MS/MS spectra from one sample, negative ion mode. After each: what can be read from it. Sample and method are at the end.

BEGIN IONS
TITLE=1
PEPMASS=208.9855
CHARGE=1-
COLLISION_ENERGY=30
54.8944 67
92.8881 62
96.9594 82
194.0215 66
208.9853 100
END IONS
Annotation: Likely inorganic or metal-containing ion. RT 90 s.

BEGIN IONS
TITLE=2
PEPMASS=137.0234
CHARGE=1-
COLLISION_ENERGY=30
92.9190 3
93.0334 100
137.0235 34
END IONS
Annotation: C7H5O3-; most likely C7H6O3 as [M-H]-. No structure assigned. RT 90 s.
Structure candidates for C7H6O3 [M-H]-, most likely first: Salicylic acid, O=C(O)c1ccccc1O: 0.28; 4-Hydroxybenzoic acid, O=C(O)c1ccc(O)cc1: 0.15; O=C(O)C1=CC(=CO)C=C1: 0.09; 3-hydroxybenzoic acid, O=C(O)c1cccc(O)c1: 0.09; none of these: 0.39
Fragment ions: 93.0334 = C6H5O- (CO2 lost); 137.0235 = C7H5O3- precursor

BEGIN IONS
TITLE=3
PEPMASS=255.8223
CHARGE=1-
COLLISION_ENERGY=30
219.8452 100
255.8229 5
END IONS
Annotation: Likely inorganic or metal-containing ion. A better scan would help confirm this. RT 90 s.

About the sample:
Sample origin: Arabidopsis thaliana
MS platform: Thermo Q Exactive HF hybrid Orbitrap
Preparation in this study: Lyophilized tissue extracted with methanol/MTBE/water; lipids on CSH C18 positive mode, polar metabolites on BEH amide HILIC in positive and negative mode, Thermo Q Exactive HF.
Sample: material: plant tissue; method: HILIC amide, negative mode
Project: Arabidopsis Nit1 knockout metabolomics
